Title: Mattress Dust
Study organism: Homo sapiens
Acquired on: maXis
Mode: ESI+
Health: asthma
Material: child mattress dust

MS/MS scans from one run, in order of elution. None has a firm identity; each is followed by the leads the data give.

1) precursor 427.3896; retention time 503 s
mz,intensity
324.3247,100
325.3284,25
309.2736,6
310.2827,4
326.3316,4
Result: [M+H]+ of C25H50N2O3; a weak lead is carboxymethyl-dimethyl-[3-(octadecanoylamino)propyl]azanium, CCCCCCCCCCCCCCCCCC(=O)NCCC[N+](C)(C)CC(=O)[O-] or something close to it. Confidence 0.69.
Annotated peaks: 324.3247 C21H42NO+
Chance of each structure for C25H50N2O3 [M+H]+: carboxymethyl-dimethyl-[3-(octadecanoylamino)propyl]azanium, CCCCCCCCCCCCCCCCCC(=O)NCCC[N+](C)(C)CC(=O)[O-], p=0.69; CC(C)CCCCCCCCCCCCCCC(=O)NCCC[N+](C)(C)CC(=O)[O-], p=0.06; not listed, p=0.25

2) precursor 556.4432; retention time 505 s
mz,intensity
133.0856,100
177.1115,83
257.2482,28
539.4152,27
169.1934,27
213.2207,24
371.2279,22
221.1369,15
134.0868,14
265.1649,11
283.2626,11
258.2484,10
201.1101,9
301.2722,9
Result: [M+NH4]+ of C28H58O9; a weak lead is Octaethylene glycol monododecyl ether, CCCCCCCCCCCCOCCOCCOCCOCCOCCOCCOCCOCCO or something close to it. Class: Organooxygen compounds. Confidence 0.59.
Annotated peaks: 539.4152 C28H59O9+ (loss of NH3); 371.2279 C16H35O9+; 301.2722 C18H37O3+; 283.2626 C18H35O2+; 265.1649 C12H25O6+; 257.2482 C16H33O2+; 221.1369 C10H21O5+; 213.2207 C14H29O+; 201.1101 C10H17O4+; 177.1115 C8H17O4+; 169.1934 C12H25+; 133.0856 C6H13O3+
Chance of each structure for C28H58O9 [M+NH4]+: Octaethylene glycol monododecyl ether, CCCCCCCCCCCCOCCOCCOCCOCCOCCOCCOCCOCCO, p=0.59; not listed, p=0.41

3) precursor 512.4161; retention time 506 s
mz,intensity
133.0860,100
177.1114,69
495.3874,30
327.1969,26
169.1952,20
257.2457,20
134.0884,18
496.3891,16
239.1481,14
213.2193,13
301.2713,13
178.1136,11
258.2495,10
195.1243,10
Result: [M+NH4]+ of C26H54O8; a weak lead is Dodecylheptaglycol, CCCCCCCCCCCCOCCOCCOCCOCCOCCOCCOCCO or something close to it. Class: Organooxygen compounds. Confidence 0.64.
Annotated peaks: 496.3891 C25H54NO8+ (loss of CH4); 495.3874 C26H55O8+ (loss of NH3); 257.2457 C16H33O2+; 239.1481 C10H23O6+; 213.2193 C14H29O+; 195.1243 C8H19O5+; 177.1114 C8H17O4+; 169.1952 C12H25+; 133.0860 C6H13O3+
Chance of each structure for C26H54O8 [M+NH4]+: Dodecylheptaglycol, CCCCCCCCCCCCOCCOCCOCCOCCOCCOCCOCCO, p=0.64; not listed, p=0.36

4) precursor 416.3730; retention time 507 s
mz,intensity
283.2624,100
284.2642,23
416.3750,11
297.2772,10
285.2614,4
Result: Ion formula probably C24H50NO4+. Confidence 0.71.
Annotated peaks: 416.3750 C24H50NO4+ (precursor); 297.2772 C19H37O2+; 283.2624 C18H35O2+

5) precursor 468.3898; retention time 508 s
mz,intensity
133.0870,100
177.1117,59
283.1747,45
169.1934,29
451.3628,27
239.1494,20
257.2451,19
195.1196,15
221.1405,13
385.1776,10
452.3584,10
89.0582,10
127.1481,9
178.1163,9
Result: [M+NH4]+ of C24H50O7; a weak lead is Hexaethylene glycol monododecyl ether, CCCCCCCCCCCCOCCOCCOCCOCCOCCOCCO or something close to it. Class: Organooxygen compounds. Confidence 0.53.
Annotated peaks: 452.3584 C23H50NO7+ (loss of CH4); 451.3628 C24H51O7+ (loss of NH3); 283.1747 C12H27O7+; 257.2451 C16H33O2+; 239.1494 C10H23O6+; 169.1934 C12H25+; 127.1481 C9H19+
Chance of each structure for C24H50O7 [M+NH4]+: Hexaethylene glycol monododecyl ether, CCCCCCCCCCCCOCCOCCOCCOCCOCCOCCO, p=0.53; not listed, p=0.47

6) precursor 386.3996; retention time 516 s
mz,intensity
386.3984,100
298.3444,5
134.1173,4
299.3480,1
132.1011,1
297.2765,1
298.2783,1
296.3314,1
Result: Likely formula C24H52NO2 ([M]+, ion C24H52NO2+). Confidence 0.80.
Annotated peaks: 386.3984 C24H52NO2+ (precursor); 298.3444 C20H44N+ (loss of C4H8O2); 296.3314 C20H42N+ (loss of C4H10O2); 134.1173 C6H16NO2+; 132.1011 C6H14NO2+
Chance of each structure for C24H52NO2 [M]+: 2-(2-hydroxyethoxy)ethyl-dimethyl-octadecylazanium, CCCCCCCCCCCCCCCCCC[N+](C)(C)CCOCCO, p=0.17; CCCCCCCCCCCCCCCCCC[N+](C)(C)CCC(O)CO (in silico), p=0.05; CCCCCCCCCCCCCCCCCC[N+](C)(C)CC(O)COC (in silico), p=0.03; not listed, p=0.75

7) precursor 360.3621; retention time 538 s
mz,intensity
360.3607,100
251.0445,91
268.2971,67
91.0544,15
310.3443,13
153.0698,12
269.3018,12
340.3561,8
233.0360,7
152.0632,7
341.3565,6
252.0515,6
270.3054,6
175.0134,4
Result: Ion formula C25H46N+; adduct and structure open.

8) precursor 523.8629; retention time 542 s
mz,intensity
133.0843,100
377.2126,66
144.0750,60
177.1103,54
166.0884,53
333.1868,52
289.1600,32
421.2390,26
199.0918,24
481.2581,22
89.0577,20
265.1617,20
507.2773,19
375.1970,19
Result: Fragments with one fitting formula: 144.0750 C5H10N3O2+, 89.0577 C4H9O2+. Commonly read as 89.0577 (polyethylene glycol unit), though other structures fit. No formula scored well. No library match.
